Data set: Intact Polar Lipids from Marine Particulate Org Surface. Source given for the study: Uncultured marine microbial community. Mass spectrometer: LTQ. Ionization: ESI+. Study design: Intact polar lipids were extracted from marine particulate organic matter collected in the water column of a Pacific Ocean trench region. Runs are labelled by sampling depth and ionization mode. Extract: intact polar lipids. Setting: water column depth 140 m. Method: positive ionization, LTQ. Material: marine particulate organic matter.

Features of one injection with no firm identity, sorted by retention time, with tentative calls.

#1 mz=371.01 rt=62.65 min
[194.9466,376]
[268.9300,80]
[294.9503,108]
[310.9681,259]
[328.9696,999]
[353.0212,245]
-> Likely inorganic or metal-containing ion. Confidence 0.65.

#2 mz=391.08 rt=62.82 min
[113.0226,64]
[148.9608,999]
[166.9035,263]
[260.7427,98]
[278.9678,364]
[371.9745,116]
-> Likely inorganic or metal-containing ion. Confidence 0.65.

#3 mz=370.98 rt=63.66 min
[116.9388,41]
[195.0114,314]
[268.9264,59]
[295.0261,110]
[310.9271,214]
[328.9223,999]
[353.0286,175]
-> Likely inorganic or metal-containing ion. Confidence 0.65.

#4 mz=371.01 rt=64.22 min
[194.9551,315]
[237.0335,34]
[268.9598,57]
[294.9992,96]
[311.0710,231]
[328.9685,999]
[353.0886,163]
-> Likely inorganic or metal-containing ion. Confidence 0.65.

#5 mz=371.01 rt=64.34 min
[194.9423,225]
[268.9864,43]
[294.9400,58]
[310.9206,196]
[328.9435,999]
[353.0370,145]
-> Likely inorganic or metal-containing ion. Confidence 0.65.

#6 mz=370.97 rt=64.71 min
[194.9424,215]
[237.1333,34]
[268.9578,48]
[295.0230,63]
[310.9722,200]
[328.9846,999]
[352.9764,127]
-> Likely inorganic or metal-containing ion. Confidence 0.65.

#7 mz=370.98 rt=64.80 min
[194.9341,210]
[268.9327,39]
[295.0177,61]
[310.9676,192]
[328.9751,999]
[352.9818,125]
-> Likely inorganic or metal-containing ion. Confidence 0.65.

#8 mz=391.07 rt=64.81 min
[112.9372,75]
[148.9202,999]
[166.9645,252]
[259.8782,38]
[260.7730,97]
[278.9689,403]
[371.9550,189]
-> Likely inorganic or metal-containing ion. Confidence 0.65.

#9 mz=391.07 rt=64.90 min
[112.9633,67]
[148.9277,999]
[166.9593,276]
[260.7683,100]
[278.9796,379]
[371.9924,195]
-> Likely inorganic or metal-containing ion. Confidence 0.65.
